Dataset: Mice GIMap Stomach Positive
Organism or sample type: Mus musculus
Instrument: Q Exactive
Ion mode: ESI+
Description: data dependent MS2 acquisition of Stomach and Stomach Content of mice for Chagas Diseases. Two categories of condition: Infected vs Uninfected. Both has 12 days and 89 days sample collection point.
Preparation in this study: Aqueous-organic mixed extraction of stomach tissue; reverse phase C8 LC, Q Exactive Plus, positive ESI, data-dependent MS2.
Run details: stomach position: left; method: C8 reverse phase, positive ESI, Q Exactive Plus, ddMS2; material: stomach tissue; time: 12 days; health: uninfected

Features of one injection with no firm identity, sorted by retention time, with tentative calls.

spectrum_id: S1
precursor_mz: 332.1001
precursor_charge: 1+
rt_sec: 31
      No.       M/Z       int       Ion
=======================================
        1   86.0962      1000 C5H12N+
        2   84.0806       358 C5H10N+
        3  332.0958       295
        4   72.0807       269 C4H10N+
        5   84.0442       241 C4H6NO+
        6   70.0651       226  C4H8N+
        7  129.1019       223 C6H13N2O+
        8  157.1332       186 C8H17N2O+
        9  185.1282       150 C9H17N2O2+
       10  148.0601       149 C5H10NO4+
       11  102.0547       104 C4H8NO2+
       12  120.0805       104 C8H10N+
       13  197.1281        98 C10H17N2O2+
       14  132.1017        92 C6H14NO2+
       15  219.0973        86
       16   90.0548        84 C3H8NO2+
       17  136.0614        78
       18  215.1387        75
       19  130.0496        73 C5H8NO3+
       20   69.0698        66   C5H9+
       21   85.0839        62
       22  130.1057        55
//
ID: Likely Phe-Gln, NC(=O)CCC(NC(=O)C(N)Cc1ccccc1)C(=O)O or a close isomer (C14H19N3O4, [M+K]+). Class: Carboxylic acids and derivatives. Another ion of the same compound would help confirm this.

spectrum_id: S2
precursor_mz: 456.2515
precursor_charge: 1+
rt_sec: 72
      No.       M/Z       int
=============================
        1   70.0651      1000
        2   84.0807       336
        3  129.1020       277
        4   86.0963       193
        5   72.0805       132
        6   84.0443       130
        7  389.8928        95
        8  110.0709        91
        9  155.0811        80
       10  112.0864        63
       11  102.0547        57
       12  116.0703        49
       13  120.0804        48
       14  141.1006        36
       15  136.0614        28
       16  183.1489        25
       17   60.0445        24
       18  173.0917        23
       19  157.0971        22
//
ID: Candidate ion formulas, none certain: C22H38N3O5S+ (89% of fragment height). Small ions: 155.0811 C7H11N2O2+, 129.1020 C6H13N2O+, 112.0864 C5H10N3+, 110.0709 C5H8N3+, 102.0547 C4H8NO2+, 86.0963 C5H12N+, 84.0807 C5H10N+, 84.0443 C4H6NO+, 72.0805 C4H10N+, 70.0651 C4H8N+. Often a marker: 86.0963 (leucine or isoleucine immonium), 84.0807 (lysine or pipecolate immonium), 70.0651 (proline immonium); isomers are possible.

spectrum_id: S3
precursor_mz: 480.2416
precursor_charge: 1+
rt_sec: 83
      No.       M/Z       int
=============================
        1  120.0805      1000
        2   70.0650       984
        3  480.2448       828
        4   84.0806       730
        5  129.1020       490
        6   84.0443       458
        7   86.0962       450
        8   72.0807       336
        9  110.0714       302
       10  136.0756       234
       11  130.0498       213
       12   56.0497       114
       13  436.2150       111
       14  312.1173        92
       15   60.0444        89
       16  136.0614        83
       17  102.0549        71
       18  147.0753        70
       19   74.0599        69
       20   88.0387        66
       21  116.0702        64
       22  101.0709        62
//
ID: Small ions: 136.0756 C8H10NO+, 136.0614 C5H6N5+, 130.0498 C5H8NO3+, 129.1020 C6H13N2O+, 120.0805 C8H10N+, 116.0702 C5H10NO2+, 102.0549 C4H8NO2+, 101.0709 C4H9N2O+, 88.0387 C3H6NO2+, 86.0962 C5H12N+, 84.0806 C5H10N+, 84.0443 C4H6NO+, 74.0599 C3H8NO+, 72.0807 C4H10N+, 70.0650 C4H8N+, 60.0444 C2H6NO+, 56.0497 C3H6N+. Often a marker: 136.0756 (tyrosine immonium), 120.0805 (phenylalanine immonium), 86.0962 (leucine or isoleucine immonium); isomers are possible.

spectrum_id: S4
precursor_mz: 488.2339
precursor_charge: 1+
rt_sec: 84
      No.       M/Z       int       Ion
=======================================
        1   70.0651      1000  C4H8N+
        2  215.1385       304 C10H19N2O3+
        3   84.0806       278 C5H10N+
        4   86.0962       272 C5H12N+
        5  129.1019       221 C6H13N2O+
        6   84.0442       180 C4H6NO+
        7   72.0806       180 C4H10N+
        8   60.0444        70 C2H6NO+
        9  102.0549        62 C4H8NO2+
       10  110.0710        60 C5H8N3+
       11  116.0705        54 C5H10NO2+
       12  147.0761        45 C5H11N2O3+
       13  201.1231        45 C9H17N2O3+
       14  120.0803        28
       15  173.1279        27
       16  112.0865        26
       17  130.0497        25
       18   85.0840        23
       19  157.0970        22
       20   83.0599        20
//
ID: Best ion formula, uncertain: C20H34N5O9+.

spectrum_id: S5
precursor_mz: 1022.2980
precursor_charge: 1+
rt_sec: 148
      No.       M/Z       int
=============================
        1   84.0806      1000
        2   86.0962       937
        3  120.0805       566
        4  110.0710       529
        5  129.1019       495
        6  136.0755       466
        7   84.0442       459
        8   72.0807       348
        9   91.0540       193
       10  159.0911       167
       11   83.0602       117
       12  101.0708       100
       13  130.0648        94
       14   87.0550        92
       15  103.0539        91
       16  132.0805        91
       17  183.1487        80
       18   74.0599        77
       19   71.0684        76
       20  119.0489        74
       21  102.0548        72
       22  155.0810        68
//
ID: Small ions: 159.0911 C10H11N2+, 155.0810 C7H11N2O2+, 136.0755 C8H10NO+, 132.0805 C9H10N+, 130.0648 C9H8N+, 129.1019 C6H13N2O+, 120.0805 C8H10N+, 110.0710 C5H8N3+, 103.0539 C8H7+, 102.0548 C4H8NO2+, 101.0708 C4H9N2O+, 91.0540 C7H7+, 87.0550 C3H7N2O+, 86.0962 C5H12N+, 84.0806 C5H10N+, 84.0442 C4H6NO+, 83.0602 C4H7N2+, 74.0599 C3H8NO+, 72.0807 C4H10N+. Often a marker: 159.0911 (tryptophan immonium), 136.0755 (tyrosine immonium), 120.0805 (phenylalanine immonium); isomers are possible.

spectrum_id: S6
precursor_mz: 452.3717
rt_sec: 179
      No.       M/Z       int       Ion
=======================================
        1  280.2992      1000 C19H38N+
        2  298.3097       521 C19H40NO+
        3  434.3017       334
        4   85.0282       322 C4H5O2+
        5   84.0806       268 C5H10N+
        6  452.3720       185 C27H50NO4+ (precursor)
        7   55.0544       104   C4H7+
        8   69.0698        94   C5H9+
        9   58.0653        92  C3H8N+
       10  104.1067        84 C5H14NO+
       11  155.0100        82
       12   98.9840        76
       13   86.0962        75 C5H12N+
       14   57.0701        68   C4H9+
       15  124.9996        68
       16   83.0854        68  C6H11+
       17   56.0497        66  C3H6N+
       18  378.2754        63
       19   67.0542        62   C5H7+
       20   60.0809        50 C3H10N+
       21   70.0650        46  C4H8N+
       22   81.0697        46   C6H9+
//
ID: Best ion formula, uncertain: C27H50NO4+. A better scan would help confirm this.

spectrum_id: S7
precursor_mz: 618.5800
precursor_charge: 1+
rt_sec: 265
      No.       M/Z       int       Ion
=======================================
        1  262.2524      1000 C18H32N+
        2   82.0649       271  C5H8N+
        3  264.2682       249 C18H34N+
        4  250.2519       182 C17H32N+
        5   67.0542       153   C5H7+
        6   81.0698       146   C6H9+
        7   95.0853       121  C7H11+
        8  280.2629        99 C18H34NO+
        9  600.5696        92 C40H74NO2+ loss of H2O
       10   56.0498        89  C3H6N+
       11   69.0697        77   C5H9+
       12   55.0544        77   C4H7+
       13   79.0541        77   C6H7+
       14   93.0696        77   C7H9+
       15   96.0805        56 C6H10N+
       16  588.5710        45 C39H74NO2+ loss of CH2O
       17  121.1007        26
       18  107.0853        26
       19  293.2468        25
       20   83.0853        23
//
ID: Likely formula C40H75NO3 ([M+H]+, ion C40H76NO3+).

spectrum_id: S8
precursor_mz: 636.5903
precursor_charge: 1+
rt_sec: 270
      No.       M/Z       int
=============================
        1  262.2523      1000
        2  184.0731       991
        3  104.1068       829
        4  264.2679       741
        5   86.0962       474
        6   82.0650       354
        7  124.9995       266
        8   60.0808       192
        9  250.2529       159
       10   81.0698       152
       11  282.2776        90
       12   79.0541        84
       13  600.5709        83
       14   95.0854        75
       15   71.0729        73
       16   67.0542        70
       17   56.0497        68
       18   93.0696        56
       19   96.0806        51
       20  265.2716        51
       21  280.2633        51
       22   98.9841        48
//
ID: Small ions: 104.1068 C5H14NO+, 96.0806 C6H10N+, 95.0854 C7H11+, 93.0696 C7H9+, 86.0962 C5H12N+, 82.0650 C5H8N+, 81.0698 C6H9+, 79.0541 C6H7+, 67.0542 C5H7+, 60.0808 C3H10N+, 56.0497 C3H6N+. Often a marker: 104.1068 (choline); isomers are possible.

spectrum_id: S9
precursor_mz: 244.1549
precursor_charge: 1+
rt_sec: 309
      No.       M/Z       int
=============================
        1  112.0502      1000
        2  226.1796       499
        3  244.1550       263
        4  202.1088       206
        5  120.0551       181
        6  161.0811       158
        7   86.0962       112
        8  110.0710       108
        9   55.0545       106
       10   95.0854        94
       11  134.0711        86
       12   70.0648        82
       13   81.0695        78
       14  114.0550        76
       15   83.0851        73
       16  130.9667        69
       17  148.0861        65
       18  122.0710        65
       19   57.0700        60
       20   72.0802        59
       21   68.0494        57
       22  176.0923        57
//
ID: Precursor loses C3H6 to 202.1088. Small ions: 148.0861 C8H10N3+, 134.0711 C7H8N3+, 122.0710 C6H8N3+, 120.0551 C6H6N3+, 114.0550 C5H8NO2+, 110.0710 C5H8N3+, 95.0854 C7H11+, 86.0962 C5H12N+, 83.0851 C6H11+, 81.0695 C6H9+, 72.0802 C4H10N+, 70.0648 C4H8N+, 68.0494 C4H6N+, 57.0700 C4H9+, 55.0545 C4H7+.

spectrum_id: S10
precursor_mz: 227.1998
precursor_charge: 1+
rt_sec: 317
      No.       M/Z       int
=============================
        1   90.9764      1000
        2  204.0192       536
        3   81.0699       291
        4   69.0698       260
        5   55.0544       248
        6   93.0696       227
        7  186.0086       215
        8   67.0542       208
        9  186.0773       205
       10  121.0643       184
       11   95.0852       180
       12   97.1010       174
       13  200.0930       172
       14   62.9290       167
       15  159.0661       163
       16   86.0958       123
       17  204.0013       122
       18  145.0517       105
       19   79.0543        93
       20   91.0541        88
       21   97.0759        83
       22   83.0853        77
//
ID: Small ions: 97.1010 C7H13+, 95.0852 C7H11+, 83.0853 C6H11+, 81.0699 C6H9+, 69.0698 C5H9+, 67.0542 C5H7+, 55.0544 C4H7+.

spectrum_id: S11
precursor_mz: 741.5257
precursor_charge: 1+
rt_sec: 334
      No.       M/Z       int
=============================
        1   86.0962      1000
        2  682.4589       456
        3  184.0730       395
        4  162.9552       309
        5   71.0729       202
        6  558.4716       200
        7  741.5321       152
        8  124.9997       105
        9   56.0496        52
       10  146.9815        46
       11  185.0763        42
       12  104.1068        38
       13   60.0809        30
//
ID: Small ions: 86.0962 C5H12N+, 56.0496 C3H6N+.

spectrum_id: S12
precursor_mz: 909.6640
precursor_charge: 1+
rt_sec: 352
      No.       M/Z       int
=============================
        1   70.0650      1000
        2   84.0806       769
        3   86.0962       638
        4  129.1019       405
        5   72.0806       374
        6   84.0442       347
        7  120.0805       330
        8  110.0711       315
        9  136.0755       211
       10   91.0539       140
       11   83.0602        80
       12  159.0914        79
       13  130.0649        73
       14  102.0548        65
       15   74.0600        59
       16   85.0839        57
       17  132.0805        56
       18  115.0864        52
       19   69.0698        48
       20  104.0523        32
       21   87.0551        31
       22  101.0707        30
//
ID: Small ions: 159.0914 C10H11N2+, 136.0755 C8H10NO+, 132.0805 C9H10N+, 130.0649 C9H8N+, 129.1019 C6H13N2O+, 120.0805 C8H10N+, 115.0864 C5H11N2O+, 110.0711 C5H8N3+, 102.0548 C4H8NO2+, 91.0539 C7H7+, 86.0962 C5H12N+, 84.0806 C5H10N+, 84.0442 C4H6NO+, 83.0602 C4H7N2+, 74.0600 C3H8NO+, 72.0806 C4H10N+, 70.0650 C4H8N+. Often a marker: 136.0755 (tyrosine immonium), 120.0805 (phenylalanine immonium), 110.0711 (histidine immonium); isomers are possible.

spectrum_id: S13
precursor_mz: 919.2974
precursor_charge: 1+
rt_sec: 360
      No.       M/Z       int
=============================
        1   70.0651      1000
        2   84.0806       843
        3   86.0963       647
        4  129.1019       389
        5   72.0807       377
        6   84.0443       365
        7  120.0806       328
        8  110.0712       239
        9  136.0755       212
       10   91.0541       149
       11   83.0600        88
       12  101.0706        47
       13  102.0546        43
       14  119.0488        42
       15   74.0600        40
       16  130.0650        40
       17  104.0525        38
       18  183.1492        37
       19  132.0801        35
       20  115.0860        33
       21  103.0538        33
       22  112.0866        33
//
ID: Small ions: 136.0755 C8H10NO+, 129.1019 C6H13N2O+, 120.0806 C8H10N+, 110.0712 C5H8N3+, 91.0541 C7H7+, 86.0963 C5H12N+, 84.0806 C5H10N+, 84.0443 C4H6NO+, 83.0600 C4H7N2+, 72.0807 C4H10N+, 70.0651 C4H8N+. Often a marker: 136.0755 (tyrosine immonium), 120.0806 (phenylalanine immonium), 110.0712 (histidine immonium); isomers are possible.

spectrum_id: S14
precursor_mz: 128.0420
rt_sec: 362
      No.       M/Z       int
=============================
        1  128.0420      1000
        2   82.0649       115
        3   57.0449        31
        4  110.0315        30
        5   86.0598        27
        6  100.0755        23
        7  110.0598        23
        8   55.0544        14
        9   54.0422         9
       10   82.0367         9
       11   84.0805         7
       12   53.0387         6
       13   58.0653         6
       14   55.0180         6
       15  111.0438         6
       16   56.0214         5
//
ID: Precursor loses H2O to 110.0315. Small ions: 82.0649 C5H8N+, 57.0449 C2H5N2+, 55.0544 C4H7+, 53.0387 C4H5+.

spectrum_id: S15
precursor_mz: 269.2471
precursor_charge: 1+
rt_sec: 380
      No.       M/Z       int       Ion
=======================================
        1  251.2000      1000
        2   57.0701       957   C4H9+
        3   69.0698       909   C5H9+
        4   95.0853       859  C7H11+
        5   81.0697       801   C6H9+
        6  136.0616       684
        7  137.0659       655
        8   93.0698       621   C7H9+
        9  219.2102       604 C16H27+ loss of CH6O2
       10   67.0543       592   C5H7+
       11   55.0545       553   C4H7+
       12   83.0853       552  C6H11+
       13  121.1010       513  C9H13+
       14   71.0855       480  C5H11+
       15  107.0854       474  C8H11+
       16  237.2211       468 C16H29O+ loss of CH4O
       17   79.0540       441   C6H7+
       18  109.1010       438  C8H13+
       19  135.1165       421 C10H15+
       20   97.1009       365  C7H13+
       21  149.1324       286
       22  245.8863       265
//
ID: Likely formula C17H32O2 ([M+H]+, ion C17H33O2+). Class: Fatty Acyls.

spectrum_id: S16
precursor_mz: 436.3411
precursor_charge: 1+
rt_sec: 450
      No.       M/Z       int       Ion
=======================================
        1  149.0230      1000 C8H5O3+
        2   71.0854       142  C5H11+
        3  167.0334       128 C8H7O4+
        4   57.0700        90   C4H9+
//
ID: Likely formula C26H42O4 ([M+NH4]+, ion C26H46NO4+).
Ranked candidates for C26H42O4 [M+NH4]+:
- Dinonyl phthalate, CCCCCCCCCOC(=O)c1ccccc1C(=O)OCCCCCCCCC, p=0.11
- Octyl decyl phthalate, CCCCCCCCCCOC(=O)c1ccccc1C(=O)OCCCCCCCC, p=0.05
- 1-O-heptyl 2-O-undecyl benzene-1,2-dicarboxylate, CCCCCCCCCCCOC(=O)c1ccccc1C(=O)OCCCCCCC, p=0.04
- bis(2-ethylheptyl) benzene-1,2-dicarboxylate, CCCCCC(CC)COC(=O)c1ccccc1C(=O)OCC(CC)CCCCC, p=0.03
- other, p=0.77
